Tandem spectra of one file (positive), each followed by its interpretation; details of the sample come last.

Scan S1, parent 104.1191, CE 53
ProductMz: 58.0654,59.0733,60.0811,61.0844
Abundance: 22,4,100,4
annotation: C3H8N+ (loss of CH6N2),-,C3H10N+ (loss of CH4N2),-
-> Likely formula C4H13N3 ([M+H]+, ion C4H14N3+). The spectrum may be mixed. RT = 20.7 min.
Structure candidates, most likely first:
- Diethylenetriamine, NCCNCCN as [M+H]+ (13%)
- N"-ethyl-N"-methylmethanetriamine, CCN(C)C(N)N as [M+H]+ (8%)
- N"-propan-2-ylmethanetriamine, CC(C)NC(N)N as [M+H]+ (5%)
- trimethyl-(2-methylhydrazinyl)azanium, CNN[N+](C)(C)C as [M]+ (4%)
- something else (70%)

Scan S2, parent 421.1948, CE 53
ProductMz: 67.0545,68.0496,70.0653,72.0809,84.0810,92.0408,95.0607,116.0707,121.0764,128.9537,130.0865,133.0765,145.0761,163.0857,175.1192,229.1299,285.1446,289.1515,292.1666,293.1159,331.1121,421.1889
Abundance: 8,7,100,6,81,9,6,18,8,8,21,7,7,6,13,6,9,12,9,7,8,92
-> Low-mass fragments fit 145.0761 C9H9N2+, 133.0765 C8H9N2+, 130.0865 C6H12NO2+, 121.0764 C7H9N2+, 116.0707 C5H10NO2+, 95.0607 C5H7N2+, 84.0810 C5H10N+, 72.0809 C4H10N+, 70.0653 C4H8N+, 68.0496 C4H6N+, 67.0545 C5H7+. Often a marker: 84.0810 (lysine or pipecolate immonium), 70.0653 (proline immonium); isomers are possible. The spectrum may be mixed. RT = 20.8 min

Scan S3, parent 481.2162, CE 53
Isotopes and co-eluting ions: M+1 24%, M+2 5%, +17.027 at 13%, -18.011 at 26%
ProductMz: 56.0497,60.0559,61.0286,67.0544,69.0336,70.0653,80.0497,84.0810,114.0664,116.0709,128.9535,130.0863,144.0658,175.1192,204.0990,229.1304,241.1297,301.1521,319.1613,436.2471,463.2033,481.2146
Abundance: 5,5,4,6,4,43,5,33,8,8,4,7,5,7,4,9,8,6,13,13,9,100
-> Precursor loses C6H12O6 to 301.1521. Low-mass fragments fit 144.0658 C6H10NO3+, 130.0863 C6H12NO2+, 116.0709 C5H10NO2+, 114.0664 C4H8N3O+, 84.0810 C5H10N+, 80.0497 C5H6N+, 70.0653 C4H8N+, 69.0336 C4H5O+, 67.0544 C5H7+, 61.0286 C2H5O2+, 56.0497 C3H6N+. Often a marker: 84.0810 (lysine or pipecolate immonium), 70.0653 (proline immonium); isomers are possible. RT = 20.7 min

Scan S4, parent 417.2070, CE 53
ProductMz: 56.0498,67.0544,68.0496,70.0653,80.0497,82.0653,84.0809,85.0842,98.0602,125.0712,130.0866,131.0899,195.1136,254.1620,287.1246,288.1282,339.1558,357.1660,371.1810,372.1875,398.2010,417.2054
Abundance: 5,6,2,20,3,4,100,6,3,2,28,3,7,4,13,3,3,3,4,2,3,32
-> Low-mass fragments fit 130.0866 C6H12NO2+, 84.0809 C5H10N+, 70.0653 C4H8N+, 67.0544 C5H7+. Often a marker: 84.0809 (lysine or pipecolate immonium), 70.0653 (proline immonium); isomers are possible. The spectrum may be mixed. RT = 20.8 min

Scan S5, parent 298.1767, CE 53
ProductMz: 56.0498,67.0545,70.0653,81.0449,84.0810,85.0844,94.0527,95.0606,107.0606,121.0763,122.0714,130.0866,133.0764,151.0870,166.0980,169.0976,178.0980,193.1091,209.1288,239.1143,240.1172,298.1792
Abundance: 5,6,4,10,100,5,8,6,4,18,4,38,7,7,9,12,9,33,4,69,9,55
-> Low-mass fragments fit 169.0976 C8H13N2O2+, 166.0980 C8H12N3O+, 151.0870 C8H11N2O+, 133.0764 C8H9N2+, 130.0866 C6H12NO2+, 121.0763 C7H9N2+, 95.0606 C5H7N2+, 84.0810 C5H10N+, 81.0449 C4H5N2+, 67.0545 C5H7+. Often a marker: 84.0810 (lysine or pipecolate immonium); isomers are possible. The spectrum may be mixed. RT = 20.9 min

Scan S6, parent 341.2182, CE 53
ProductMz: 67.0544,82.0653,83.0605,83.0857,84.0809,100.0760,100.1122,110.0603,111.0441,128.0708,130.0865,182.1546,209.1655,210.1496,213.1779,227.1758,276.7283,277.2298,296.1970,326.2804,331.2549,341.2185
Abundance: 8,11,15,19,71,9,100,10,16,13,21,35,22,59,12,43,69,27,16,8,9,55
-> Low-mass fragments fit 130.0865 C6H12NO2+, 128.0708 C6H10NO2+, 111.0441 C6H7O2+, 110.0603 C6H8NO+, 100.1122 C6H14N+, 100.0760 C5H10NO+, 84.0809 C5H10N+, 83.0857 C6H11+, 83.0605 C4H7N2+, 82.0653 C5H8N+, 67.0544 C5H7+. Often a marker: 84.0809 (lysine or pipecolate immonium); isomers are possible. The spectrum may be mixed. RT = 20.7 min

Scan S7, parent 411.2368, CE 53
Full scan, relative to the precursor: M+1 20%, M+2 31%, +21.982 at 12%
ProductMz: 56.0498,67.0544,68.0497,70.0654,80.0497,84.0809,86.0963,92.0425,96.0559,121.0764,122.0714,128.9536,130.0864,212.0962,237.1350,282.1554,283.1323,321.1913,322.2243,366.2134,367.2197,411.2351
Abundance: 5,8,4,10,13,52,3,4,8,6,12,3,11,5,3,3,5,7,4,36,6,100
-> Low-mass fragments fit 130.0864 C6H12NO2+, 122.0714 C6H8N3+, 121.0764 C7H9N2+, 96.0559 C4H6N3+, 86.0963 C5H12N+, 84.0809 C5H10N+, 80.0497 C5H6N+, 70.0654 C4H8N+, 68.0497 C4H6N+, 67.0544 C5H7+, 56.0498 C3H6N+. Often a marker: 84.0809 (lysine or pipecolate immonium), 70.0654 (proline immonium); isomers are possible. Candidate ion formulas, none certain: C18H31N6O5+ (score 0.22, explains 78%). RT = 20.7 min

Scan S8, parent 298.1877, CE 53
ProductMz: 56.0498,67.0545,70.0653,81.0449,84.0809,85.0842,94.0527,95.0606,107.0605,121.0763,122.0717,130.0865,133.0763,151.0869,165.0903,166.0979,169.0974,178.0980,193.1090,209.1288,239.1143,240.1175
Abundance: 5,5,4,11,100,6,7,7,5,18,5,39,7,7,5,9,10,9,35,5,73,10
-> Precursor loses C3H9N to 239.1143. Candidate ion formulas, none certain: C13H24N5O3+ (score 0.53, explains 93%). The first would be C13H23N5O3 as [M+H]+. Under C13H24N5O3+: assigned ions: 239.1143 C10H15N4O3+, 209.1288 C11H17N2O2+, 193.1090 C9H13N4O+, 178.0980 C9H12N3O+, 169.0974 C8H13N2O2+, 166.0979 C8H12N3O+, 151.0869 C8H11N2O+, 133.0763 C8H9N2+, 130.0865 C6H12NO2+, 122.0717 C6H8N3+, 121.0763 C7H9N2+, 107.0605 C6H7N2+, 95.0606 C5H7N2+, 84.0809 C5H10N+, 81.0449 C4H5N2+, 67.0545 C5H7+, 56.0498 C3H6N+. The spectrum may be mixed. RT = 20.9 min

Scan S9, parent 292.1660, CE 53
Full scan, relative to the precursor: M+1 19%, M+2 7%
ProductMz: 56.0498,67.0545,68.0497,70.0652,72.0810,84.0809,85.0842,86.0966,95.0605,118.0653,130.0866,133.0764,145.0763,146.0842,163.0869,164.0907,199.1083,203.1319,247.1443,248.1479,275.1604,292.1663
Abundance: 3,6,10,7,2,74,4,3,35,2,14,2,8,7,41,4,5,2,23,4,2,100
annotation: C3H6N+,C5H7+,C4H6N+,C4H8N+,-,C5H10N+,-,C5H12N+,C5H7N2+,-,C6H12NO2+,-,C9H9N2+,-,C9H11N2O+,-,C9H15N2O3+ (loss of C6H7N),-,C14H19N2O2+ (loss of CH3NO),-,-,precursor
-> Ion formula probably C15H22N3O3+. RT = 20.7 min

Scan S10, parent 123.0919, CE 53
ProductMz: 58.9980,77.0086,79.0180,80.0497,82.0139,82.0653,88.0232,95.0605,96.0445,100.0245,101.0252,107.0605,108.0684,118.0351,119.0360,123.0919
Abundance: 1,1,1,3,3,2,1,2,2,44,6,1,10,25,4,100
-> Ion formula probably C7H11N2+. May be an in-source fragment. The spectrum may be mixed. RT = 20.8 min

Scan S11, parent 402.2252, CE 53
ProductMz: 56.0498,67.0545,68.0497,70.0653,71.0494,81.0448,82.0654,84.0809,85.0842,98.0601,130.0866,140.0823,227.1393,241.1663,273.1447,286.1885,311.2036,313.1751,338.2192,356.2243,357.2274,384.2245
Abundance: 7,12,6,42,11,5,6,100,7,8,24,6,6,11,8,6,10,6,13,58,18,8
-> Low-mass fragments fit 140.0823 C6H10N3O+, 130.0866 C6H12NO2+, 98.0601 C5H8NO+, 84.0809 C5H10N+, 82.0654 C5H8N+, 81.0448 C4H5N2+, 71.0494 C4H7O+, 70.0653 C4H8N+, 68.0497 C4H6N+, 67.0545 C5H7+, 56.0498 C3H6N+. Often a marker: 84.0809 (lysine or pipecolate immonium), 70.0653 (proline immonium); isomers are possible. The spectrum may be mixed. RT = 20.8 min

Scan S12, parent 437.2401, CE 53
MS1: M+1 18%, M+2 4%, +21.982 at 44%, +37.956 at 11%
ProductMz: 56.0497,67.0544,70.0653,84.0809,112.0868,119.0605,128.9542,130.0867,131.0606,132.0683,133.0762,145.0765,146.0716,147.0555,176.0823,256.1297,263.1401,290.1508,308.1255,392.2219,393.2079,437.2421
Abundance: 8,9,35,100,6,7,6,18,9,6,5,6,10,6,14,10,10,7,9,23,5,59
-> Low-mass fragments fit 146.0716 C8H8N3+, 145.0765 C9H9N2+, 133.0762 C8H9N2+, 131.0606 C8H7N2+, 130.0867 C6H12NO2+, 119.0605 C7H7N2+, 112.0868 C5H10N3+, 84.0809 C5H10N+, 70.0653 C4H8N+, 67.0544 C5H7+, 56.0497 C3H6N+. Often a marker: 84.0809 (lysine or pipecolate immonium), 70.0653 (proline immonium); isomers are possible. Candidate ion formulas, none certain: C21H33N4O6+ (score 0.31, explains 86%). RT = 20.8 min

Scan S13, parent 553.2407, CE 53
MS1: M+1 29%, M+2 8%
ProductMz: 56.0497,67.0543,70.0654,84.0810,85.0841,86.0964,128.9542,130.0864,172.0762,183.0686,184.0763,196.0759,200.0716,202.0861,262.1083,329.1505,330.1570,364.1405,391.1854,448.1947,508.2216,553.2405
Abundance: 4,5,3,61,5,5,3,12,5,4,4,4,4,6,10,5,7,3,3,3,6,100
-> Low-mass fragments fit 130.0864 C6H12NO2+, 86.0964 C5H12N+, 84.0810 C5H10N+, 67.0543 C5H7+, 56.0497 C3H6N+. Often a marker: 84.0810 (lysine or pipecolate immonium); isomers are possible. Candidate ion formulas, none certain: C27H41N2O6S2+ (score 0.25, explains 87%); C26H37N2O11+ (score 0.17, explains 87%). RT = 20.8 min

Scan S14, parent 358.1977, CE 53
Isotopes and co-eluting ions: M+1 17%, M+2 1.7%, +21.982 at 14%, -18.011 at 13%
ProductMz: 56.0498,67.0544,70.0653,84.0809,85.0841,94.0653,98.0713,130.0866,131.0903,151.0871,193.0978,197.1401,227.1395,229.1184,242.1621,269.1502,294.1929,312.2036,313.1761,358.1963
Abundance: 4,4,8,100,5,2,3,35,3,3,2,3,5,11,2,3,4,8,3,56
annotation: -,C5H7+,C4H8N+,C5H10N+,-,-,-,C6H12NO2+,-,-,-,-,C11H19N2O3+,C10H17N2O4+,-,-,-,-,-,precursor
-> Ion formula probably C16H28N3O6+. RT = 20.9 min

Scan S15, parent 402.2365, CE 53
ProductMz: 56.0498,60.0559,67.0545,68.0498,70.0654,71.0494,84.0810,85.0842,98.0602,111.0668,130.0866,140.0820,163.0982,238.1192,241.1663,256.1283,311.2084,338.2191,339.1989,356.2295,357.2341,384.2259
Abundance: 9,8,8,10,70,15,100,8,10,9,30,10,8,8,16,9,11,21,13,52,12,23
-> Candidate ion formulas, none certain: C17H32N5O6+ (score 0.57, explains 85%). The first would be C17H31N5O6 as [M+H]+. Under C17H32N5O6+: fragments: 384.2259 C17H30N5O5+, 356.2295 C16H30N5O4+, 338.2191 C16H28N5O3+, 311.2084 C15H27N4O3+, 241.1663 C11H21N4O2+, 238.1192 C11H16N3O3+, 163.0982 C8H11N4+, 140.0820 C6H10N3O+, 130.0866 C6H12NO2+, 111.0668 C4H7N4+, 98.0602 C5H8NO+, 84.0810 C5H10N+, 71.0494 C4H7O+, 70.0654 C4H8N+, 68.0498 C4H6N+, 67.0545 C5H7+, 56.0498 C3H6N+. The spectrum may be mixed. RT = 20.7 min

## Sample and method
Species named by the depositors: Mus musculus
MS platform: Thermo Q Exactive Orbitrap
This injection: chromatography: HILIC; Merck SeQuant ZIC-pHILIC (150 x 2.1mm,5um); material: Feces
Dataset: Human to mouse microbiota transfer model demonstrates disease-modifying effects of the short-chain fatty acid biotherapy modified microbiota
